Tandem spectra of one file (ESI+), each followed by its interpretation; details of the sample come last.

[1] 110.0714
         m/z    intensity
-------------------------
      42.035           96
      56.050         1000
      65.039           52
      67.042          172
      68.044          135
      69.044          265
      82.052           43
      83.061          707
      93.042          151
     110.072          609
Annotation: Composition C5H8N3+; not identified further. This scan alone may not settle the call. Eluted at 33.1 min.

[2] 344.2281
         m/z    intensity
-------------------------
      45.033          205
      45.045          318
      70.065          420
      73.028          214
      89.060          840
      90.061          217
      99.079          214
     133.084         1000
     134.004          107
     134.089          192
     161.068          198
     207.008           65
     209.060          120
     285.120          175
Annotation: Composition C14H34NO8+; not identified further. Much of the strong signal is not assigned to this ion. Eluted at 33.3 min.

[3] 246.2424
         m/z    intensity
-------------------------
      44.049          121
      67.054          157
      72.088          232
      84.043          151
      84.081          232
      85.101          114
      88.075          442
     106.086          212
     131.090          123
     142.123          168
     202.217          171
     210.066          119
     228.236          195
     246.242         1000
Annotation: Composition C14H32NO2+; not identified further. Eluted at 33.8 min.

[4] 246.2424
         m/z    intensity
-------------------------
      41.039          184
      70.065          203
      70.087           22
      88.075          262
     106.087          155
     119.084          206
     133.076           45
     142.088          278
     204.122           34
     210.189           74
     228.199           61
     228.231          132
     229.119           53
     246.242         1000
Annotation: Composition C14H32NO2+; not identified further. Eluted at 33.1 min.
Peak assignments: 246.242 = C14H32NO2+ precursor; 228.231 = C14H30NO+; 106.087 = C4H12NO2+; 88.075 = C4H10NO+; 70.065 = C4H8N+; 41.039 = C3H5+
Candidates, with the chance of each: Myristic acid, CCCCCCCCCCCCCC(=O)O as [M+NH4]+, p=30%; 2-[decyl(2-hydroxyethyl)amino]ethanol, CCCCCCCCCCN(CCO)CCO as [M+H]+, p=4%; other, p=66%

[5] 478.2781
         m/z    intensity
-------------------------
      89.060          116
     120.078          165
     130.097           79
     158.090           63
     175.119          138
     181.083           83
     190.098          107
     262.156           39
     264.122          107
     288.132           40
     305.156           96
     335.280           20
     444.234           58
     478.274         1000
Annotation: By mass alone: 130.097 C5H12N3O+, 89.060 C4H9O2+. Commonly read as 89.060 (polyethylene glycol unit), though other structures fit. Formula: undetermined. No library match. Eluted at 34.6 min.

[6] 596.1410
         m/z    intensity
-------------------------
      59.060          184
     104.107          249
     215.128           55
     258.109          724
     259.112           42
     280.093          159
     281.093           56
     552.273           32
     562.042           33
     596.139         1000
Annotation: By mass alone: 104.107 C5H14NO+, 59.060 C2H7N2+. Commonly read as 104.107 (choline), though other structures fit. Formula: undetermined. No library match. Eluted at 34.9 min.

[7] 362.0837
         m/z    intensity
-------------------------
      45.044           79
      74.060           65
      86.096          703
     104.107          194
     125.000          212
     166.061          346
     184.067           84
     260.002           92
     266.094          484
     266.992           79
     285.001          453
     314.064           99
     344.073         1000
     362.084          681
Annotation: Neutral losses: H2O to 344.073. By mass alone: 104.107 C5H14NO+, 86.096 C5H12N+, 74.060 C3H8NO+. Commonly read as 104.107 (choline), 86.096 (leucine or isoleucine immonium), though other structures fit. Formula: undetermined. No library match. Eluted at 34.5 min.

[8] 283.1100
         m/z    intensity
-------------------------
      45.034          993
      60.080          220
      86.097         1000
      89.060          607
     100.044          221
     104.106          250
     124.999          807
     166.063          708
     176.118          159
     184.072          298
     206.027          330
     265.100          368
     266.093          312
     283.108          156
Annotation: Neutral losses: H2O to 265.100. By mass alone: 104.106 C5H14NO+, 89.060 C4H9O2+, 86.097 C5H12N+, 45.034 C2H5O+. Commonly read as 104.106 (choline), 89.060 (polyethylene glycol unit), though other structures fit. Formula: undetermined. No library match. Eluted at 34.7 min.

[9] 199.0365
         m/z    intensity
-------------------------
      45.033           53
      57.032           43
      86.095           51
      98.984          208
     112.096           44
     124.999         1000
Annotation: Ion formula probably C5H12O6P+. Eluted at 34.8 min.
Peak assignments: 124.999 = C2H6O4P+; 98.984 = H4O4P+; 57.032 = C3H5O+; 45.033 = C2H5O+

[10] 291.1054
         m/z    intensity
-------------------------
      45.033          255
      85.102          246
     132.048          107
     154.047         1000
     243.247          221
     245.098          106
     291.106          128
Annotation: Likely N-Acetyl-L-carnosine, CC(=O)NCCC(=O)NC(Cc1cnc[nH]1)C(=O)O (C11H16N4O4, [M+Na]+). Eluted at 33.2 min.
Peak assignments: 291.106 = C11H16N4NaO4+ precursor; 154.047 = C5H9NNaO3+; 45.033 = C2H5O+
Candidates for C11H16N4O4 [M+Na]+, with the chance of each: N-Acetyl-L-carnosine, CC(=O)NCCC(=O)NC(Cc1cnc[nH]1)C(=O)O, p=82%; other, p=18%

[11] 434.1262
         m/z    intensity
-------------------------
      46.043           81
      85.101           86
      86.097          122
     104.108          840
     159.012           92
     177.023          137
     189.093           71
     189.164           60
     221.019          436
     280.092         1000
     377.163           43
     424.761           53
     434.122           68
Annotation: By mass alone: 86.097 C5H12N+, 85.101 C6H13+. Formula: undetermined. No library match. Eluted at 34.5 min.

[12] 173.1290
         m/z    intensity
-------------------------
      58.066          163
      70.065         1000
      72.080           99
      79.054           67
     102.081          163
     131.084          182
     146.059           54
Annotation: Ion formula probably C8H17N2O2+. Possibly formed in the source. Eluted at 33.8 min.
Peak assignments: 79.054 = C6H7+; 72.080 = C4H10N+; 70.065 = C4H8N+; 58.066 = C3H8N+

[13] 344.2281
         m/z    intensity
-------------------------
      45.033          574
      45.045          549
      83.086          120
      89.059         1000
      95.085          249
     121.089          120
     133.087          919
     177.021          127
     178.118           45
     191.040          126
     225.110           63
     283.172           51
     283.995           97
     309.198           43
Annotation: By mass alone: 95.085 C7H11+, 89.059 C4H9O2+, 45.033 C2H5O+. Commonly read as 89.059 (polyethylene glycol unit), though other structures fit. Formula: undetermined. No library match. Eluted at 34.2 min.

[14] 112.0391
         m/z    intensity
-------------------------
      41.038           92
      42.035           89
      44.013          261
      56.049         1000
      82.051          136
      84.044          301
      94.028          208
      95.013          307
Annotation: Likely formula C5H5NO2 ([M+H]+, ion C5H6NO2+). Eluted at 33.5 min.
Peak assignments: 95.013 = C5H3O2+; 94.028 = C5H4NO+; 84.044 = C4H6NO+; 56.049 = C3H6N+; 44.013 = CH2NO+; 41.038 = C3H5+

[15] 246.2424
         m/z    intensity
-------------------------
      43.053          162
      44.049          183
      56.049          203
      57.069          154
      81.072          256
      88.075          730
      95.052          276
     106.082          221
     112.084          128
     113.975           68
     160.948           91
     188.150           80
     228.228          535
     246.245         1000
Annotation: By mass alone: 88.075 C4H10NO+, 44.049 C2H6N+. Formula: undetermined. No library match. Eluted at 35.1 min.

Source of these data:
Species: Homo sapiens
MS platform: 6545 Q-TOF LC/MS
Dose: 10 uL injection
Dataset: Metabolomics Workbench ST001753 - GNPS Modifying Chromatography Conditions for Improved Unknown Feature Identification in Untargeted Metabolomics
